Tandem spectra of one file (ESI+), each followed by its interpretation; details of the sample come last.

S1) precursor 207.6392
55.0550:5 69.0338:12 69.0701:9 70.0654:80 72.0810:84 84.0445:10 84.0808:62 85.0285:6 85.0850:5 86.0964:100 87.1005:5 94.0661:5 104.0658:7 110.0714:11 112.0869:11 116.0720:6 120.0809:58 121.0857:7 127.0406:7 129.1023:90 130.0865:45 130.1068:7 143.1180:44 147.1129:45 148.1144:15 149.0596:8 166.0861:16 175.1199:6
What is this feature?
No formula scored well. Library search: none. Retention 0.6 min.

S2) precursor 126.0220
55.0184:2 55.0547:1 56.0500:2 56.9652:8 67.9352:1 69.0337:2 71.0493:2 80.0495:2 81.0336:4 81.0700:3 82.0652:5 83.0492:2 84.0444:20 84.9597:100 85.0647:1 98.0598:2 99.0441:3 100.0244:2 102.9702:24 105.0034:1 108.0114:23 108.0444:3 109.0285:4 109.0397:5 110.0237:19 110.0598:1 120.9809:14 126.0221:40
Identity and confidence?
The ion is C2H8NO3S+. Much of the strong signal is not assigned to this ion. Retention 0.6 min.

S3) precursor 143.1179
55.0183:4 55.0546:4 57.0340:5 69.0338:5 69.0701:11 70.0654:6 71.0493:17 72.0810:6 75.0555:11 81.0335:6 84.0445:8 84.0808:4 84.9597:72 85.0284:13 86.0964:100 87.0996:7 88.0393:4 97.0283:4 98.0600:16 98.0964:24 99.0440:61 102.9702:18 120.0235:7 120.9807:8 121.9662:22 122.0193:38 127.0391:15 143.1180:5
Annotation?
Best ion formula, uncertain: C7H15N2O+. Much of the strong signal is not assigned to this ion. Retention 0.7 min.

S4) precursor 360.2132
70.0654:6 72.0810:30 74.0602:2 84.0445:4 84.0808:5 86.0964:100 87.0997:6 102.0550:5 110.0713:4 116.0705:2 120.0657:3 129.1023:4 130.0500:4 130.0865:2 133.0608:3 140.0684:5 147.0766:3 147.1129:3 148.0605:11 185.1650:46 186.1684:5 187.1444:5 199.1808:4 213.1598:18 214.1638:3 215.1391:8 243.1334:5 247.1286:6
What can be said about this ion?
[M+H]+ of C16H29N3O6; a weak lead is Leu-Val-Glu, CC(C)CC(N)C(=O)NC(C(=O)NC(CCC(=O)O)C(=O)O)C(C)C or something close to it. Class: Polypeptides. Retention 0.7 min.
Candidates for C16H29N3O6 [M+H]+, with the chance of each: Leu-Val-Glu, CC(C)CC(N)C(=O)NC(C(=O)NC(CCC(=O)O)C(=O)O)C(C)C (8%); Val-Leu-Glu, CC(C)CC(NC(=O)C(N)C(C)C)C(=O)NC(CCC(=O)O)C(=O)O (6%); other (86%)
Peaks: m/z 70.0654 C4H8N+; m/z 72.0810 C4H10N+; m/z 84.0808 C5H10N+; m/z 86.0964 C5H12N+; m/z 102.0550 C4H8NO2+; m/z 110.0713 C5H8N3+; m/z 129.1023 C6H13N2O+; m/z 130.0500 C5H8NO3+; m/z 148.0605 C5H10NO4+; m/z 185.1650 C10H21N2O+; m/z 187.1444 C9H19N2O2+; m/z 199.1808 C11H23N2O+; m/z 213.1598 C11H21N2O2+; m/z 215.1391 C10H19N2O3+; m/z 243.1334 C11H19N2O4+; m/z 247.1286 C10H19N2O5+

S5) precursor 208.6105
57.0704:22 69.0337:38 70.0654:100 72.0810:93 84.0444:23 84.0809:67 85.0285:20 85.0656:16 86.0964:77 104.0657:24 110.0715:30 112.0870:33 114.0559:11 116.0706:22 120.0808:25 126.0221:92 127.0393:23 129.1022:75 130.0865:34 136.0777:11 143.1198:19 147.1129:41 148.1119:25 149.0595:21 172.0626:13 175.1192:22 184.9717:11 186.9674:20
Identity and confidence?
No formula scored well. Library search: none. Retention 0.7 min.

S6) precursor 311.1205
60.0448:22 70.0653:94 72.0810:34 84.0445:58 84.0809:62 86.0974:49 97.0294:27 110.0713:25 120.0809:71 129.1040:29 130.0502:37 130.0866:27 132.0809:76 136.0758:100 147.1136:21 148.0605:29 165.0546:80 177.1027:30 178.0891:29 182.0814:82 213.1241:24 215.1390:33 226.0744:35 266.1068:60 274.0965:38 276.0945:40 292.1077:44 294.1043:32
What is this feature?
Best ion formula, uncertain: C12H20N2NaO6+. Another ion of the same compound would help confirm this. Retention 0.7 min.
Peaks: m/z 60.0448 C2H6NO+; m/z 70.0653 C4H8N+; m/z 72.0810 C4H10N+; m/z 84.0445 C4H6NO+; m/z 84.0809 C5H10N+; m/z 86.0974 C5H12N+; m/z 97.0294 C5H5O2+; m/z 120.0809 C8H10N+; m/z 130.0502 C5H8NO3+; m/z 130.0866 C6H12NO2+; m/z 132.0809 C9H10N+; m/z 136.0758 C8H10NO+; m/z 148.0605 C5H10NO4+; m/z 165.0546 C9H9O3+; m/z 177.1027 C10H13N2O+; m/z 182.0814 C9H12NO3+; m/z 213.1241 C10H17N2O3+; m/z 215.1390 C10H19N2O3+

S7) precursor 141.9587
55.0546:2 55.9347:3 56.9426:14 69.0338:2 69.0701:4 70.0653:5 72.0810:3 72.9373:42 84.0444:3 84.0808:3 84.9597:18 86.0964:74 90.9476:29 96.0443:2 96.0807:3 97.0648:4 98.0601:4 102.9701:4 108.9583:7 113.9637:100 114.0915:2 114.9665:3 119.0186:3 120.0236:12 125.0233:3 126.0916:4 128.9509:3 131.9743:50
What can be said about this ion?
Likely inorganic or metal-containing ion. Retention 0.7 min.

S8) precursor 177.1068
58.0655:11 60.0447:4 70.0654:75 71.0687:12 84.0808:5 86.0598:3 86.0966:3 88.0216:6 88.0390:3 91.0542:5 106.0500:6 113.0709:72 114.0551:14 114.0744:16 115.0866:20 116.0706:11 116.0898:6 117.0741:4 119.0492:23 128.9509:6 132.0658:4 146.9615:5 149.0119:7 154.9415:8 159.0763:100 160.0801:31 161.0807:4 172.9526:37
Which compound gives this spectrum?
Likely Citrulline, NC(=O)NCCCC(N)C(=O)O (C6H13N3O3, [M+H]+). The selected precursor is its M+1 isotope peak. Retention 0.7 min.

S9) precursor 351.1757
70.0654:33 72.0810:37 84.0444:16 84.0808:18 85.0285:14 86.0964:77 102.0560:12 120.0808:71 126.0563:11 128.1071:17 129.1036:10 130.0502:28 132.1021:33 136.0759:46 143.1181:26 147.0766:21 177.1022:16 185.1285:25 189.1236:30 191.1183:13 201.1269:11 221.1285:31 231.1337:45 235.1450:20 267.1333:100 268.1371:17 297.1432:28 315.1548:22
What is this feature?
Likely formula C14H26N2O8 ([M+H]+, ion C14H27N2O8+). Retention 0.8 min.
Peaks: m/z 70.0654 C4H8N+; m/z 72.0810 C4H10N+; m/z 84.0444 C4H6NO+; m/z 84.0808 C5H10N+; m/z 85.0285 C4H5O2+; m/z 86.0964 C5H12N+; m/z 102.0560 C4H8NO2+; m/z 120.0808 C8H10N+; m/z 128.1071 C7H14NO+; m/z 130.0502 C5H8NO3+; m/z 132.1021 C6H14NO2+; m/z 136.0759 C8H10NO+; m/z 143.1181 C7H15N2O+; m/z 147.0766 C5H11N2O3+; m/z 177.1022 C10H13N2O+; m/z 185.1285 C9H17N2O2+; m/z 189.1236 C8H17N2O3+; m/z 191.1183 C11H15N2O+; m/z 221.1285 C12H17N2O2+; m/z 231.1337 C10H19N2O4+; m/z 235.1450 C13H19N2O2+; m/z 267.1333 C13H19N2O4+; m/z 297.1432 C14H21N2O5+; m/z 315.1548 C14H23N2O6+

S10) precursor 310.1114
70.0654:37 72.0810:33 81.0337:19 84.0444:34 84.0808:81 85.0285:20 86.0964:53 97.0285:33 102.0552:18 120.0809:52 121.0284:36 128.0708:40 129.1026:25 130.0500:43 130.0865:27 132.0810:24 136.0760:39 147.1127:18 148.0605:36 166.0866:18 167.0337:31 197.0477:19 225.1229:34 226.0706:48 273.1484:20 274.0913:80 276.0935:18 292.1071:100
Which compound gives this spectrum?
Likely formula C11H19NO9 ([M+H]+, ion C11H20NO9+). A better scan would help confirm this. Retention 0.8 min.
Candidates for C11H19NO9 [M+H]+, with the chance of each: N-acetylneuraminate, CC(=O)NC1C(O)CC(O)(C(=O)O)OC1C(O)C(O)CO (25%); Aceneuramic acid, CC(=O)NC(C(O)CC(=O)C(=O)O)C(O)C(O)C(O)CO (17%); CC(=O)NC(C(O)C(O)CO)C1OC(O)(C(=O)O)CC1O (12%); CC(=O)NC1C(O)CC2(OC1C(O)C(O)CO)OC2(O)O (4%); CC(=O)NC1C(O)CC(O)(C(=O)O)OC(C(O)CO)C1O (3%); other (39%)
Peaks: m/z 70.0654 C4H8N+; m/z 72.0810 C4H10N+; m/z 81.0337 C5H5O+; m/z 84.0444 C4H6NO+; m/z 84.0808 C5H10N+; m/z 85.0285 C4H5O2+; m/z 86.0964 C5H12N+; m/z 97.0285 C5H5O2+; m/z 102.0552 C4H8NO2+; m/z 120.0809 C8H10N+; m/z 121.0284 C7H5O2+; m/z 128.0708 C6H10NO2+; m/z 130.0500 C5H8NO3+; m/z 130.0865 C6H12NO2+; m/z 132.0810 C9H10N+; m/z 136.0760 C8H10NO+; m/z 148.0605 C5H10NO4+; m/z 166.0866 C9H12NO2+; m/z 167.0337 C8H7O4+; m/z 226.0706 C10H12NO5+; m/z 274.0913 C11H16NO7+

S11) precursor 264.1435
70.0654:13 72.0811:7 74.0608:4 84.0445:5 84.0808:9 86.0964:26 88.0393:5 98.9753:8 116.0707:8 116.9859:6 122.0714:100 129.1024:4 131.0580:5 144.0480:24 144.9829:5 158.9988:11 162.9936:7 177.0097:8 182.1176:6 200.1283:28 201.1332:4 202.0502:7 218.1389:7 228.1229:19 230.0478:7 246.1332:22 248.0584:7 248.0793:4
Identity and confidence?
Best ion formula, uncertain: C11H22NO6+. Retention 0.8 min.

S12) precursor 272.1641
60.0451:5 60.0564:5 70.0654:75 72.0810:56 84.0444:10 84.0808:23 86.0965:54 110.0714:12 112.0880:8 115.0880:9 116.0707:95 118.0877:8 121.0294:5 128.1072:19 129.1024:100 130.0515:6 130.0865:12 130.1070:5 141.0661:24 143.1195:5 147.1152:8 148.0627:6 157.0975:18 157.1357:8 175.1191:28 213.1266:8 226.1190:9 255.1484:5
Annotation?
Small ions: 116.0707 C5H10NO2+, 86.0965 C5H12N+, 84.0808 C5H10N+, 84.0444 C4H6NO+, 72.0810 C4H10N+, 70.0654 C4H8N+. Often a marker: 86.0965 (leucine or isoleucine immonium), 84.0808 (lysine or pipecolate immonium), 70.0654 (proline immonium); isomers are possible. No formula scored well. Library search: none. Retention 0.8 min.

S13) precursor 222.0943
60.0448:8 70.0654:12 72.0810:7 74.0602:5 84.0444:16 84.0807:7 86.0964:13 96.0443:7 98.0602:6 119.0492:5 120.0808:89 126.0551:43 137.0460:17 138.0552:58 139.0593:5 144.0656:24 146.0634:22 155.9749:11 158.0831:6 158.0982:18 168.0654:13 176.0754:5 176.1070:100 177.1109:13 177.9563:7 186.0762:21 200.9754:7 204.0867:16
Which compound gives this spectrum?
Small ions: 120.0808 C8H10N+, 84.0807 C5H10N+, 84.0444 C4H6NO+, 72.0810 C4H10N+, 70.0654 C4H8N+, 60.0448 C2H6NO+. Often a marker: 120.0808 (phenylalanine immonium), 84.0444 (glutamate or glutamine fragment); isomers are possible. No formula scored well. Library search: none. Retention 0.8 min.

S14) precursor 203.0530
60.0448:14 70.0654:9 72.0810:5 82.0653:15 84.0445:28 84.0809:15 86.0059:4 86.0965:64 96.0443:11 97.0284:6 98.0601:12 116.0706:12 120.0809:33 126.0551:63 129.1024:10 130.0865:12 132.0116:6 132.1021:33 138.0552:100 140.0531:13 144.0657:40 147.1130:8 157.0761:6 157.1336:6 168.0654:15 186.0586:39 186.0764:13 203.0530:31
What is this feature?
Small ions: 157.0761 C10H9N2+, 84.0445 C4H6NO+, 82.0653 C5H8N+, 60.0448 C2H6NO+. Often a marker: 84.0445 (glutamate or glutamine fragment); isomers are possible. No formula scored well. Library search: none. Retention 0.8 min.

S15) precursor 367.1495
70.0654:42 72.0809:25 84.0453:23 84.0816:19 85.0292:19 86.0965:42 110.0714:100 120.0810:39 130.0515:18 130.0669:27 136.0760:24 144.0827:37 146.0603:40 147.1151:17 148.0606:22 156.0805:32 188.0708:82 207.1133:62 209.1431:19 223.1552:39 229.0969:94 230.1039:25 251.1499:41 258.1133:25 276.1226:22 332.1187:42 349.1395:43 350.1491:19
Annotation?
Likely formula C17H22N2O7 ([M+H]+, ion C17H23N2O7+). Retention 0.8 min.
Candidates for C17H22N2O7 [M+H]+, with the chance of each: 1-beta-D-Glucopyranosyl-L-tryptophan, NC(Cc1cn(C2OC(CO)C(O)C(O)C2O)c2ccccc12)C(=O)O (9%); Tryptophan 2-C-mannoside, NC(Cc1c(C2OC(CO)C(O)C(O)C2O)[nH]c2ccccc12)C(=O)O (6%); other (85%)
Peaks: m/z 70.0654 C4H8N+; m/z 72.0809 C4H10N+; m/z 84.0453 C4H6NO+; m/z 84.0816 C5H10N+; m/z 85.0292 C4H5O2+; m/z 86.0965 C5H12N+; m/z 120.0810 C8H10N+; m/z 136.0760 C8H10NO+; m/z 146.0603 C9H8NO+; m/z 148.0606 C5H10NO4+; m/z 156.0805 C11H10N+; m/z 188.0708 C11H10NO2+; m/z 207.1133 C11H15N2O2+; m/z 229.0969 C13H13N2O2+; m/z 230.1039 C10H16NO5+; m/z 258.1133 C15H16NO3+; m/z 276.1226 C15H18NO4+; m/z 349.1395 C17H21N2O6+; m/z 350.1491 C17H22N2O6+•

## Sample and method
Source: Mus musculus
Mass spectrometer: Q-Exactive
Preparation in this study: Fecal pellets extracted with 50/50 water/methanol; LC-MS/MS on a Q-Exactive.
Latitude and longitude as deposited: 32.84 N, 117.26 W
Cage: 11
Setting: On counter
Medium: high-fat diet
Dose: 4 weeks
Time: collection 9
Treatment: room air control
Extract: 50/50 water/methanol
Material: feces
Genotype: LDLR knockout
Project: Mouse Fecal Metabolites
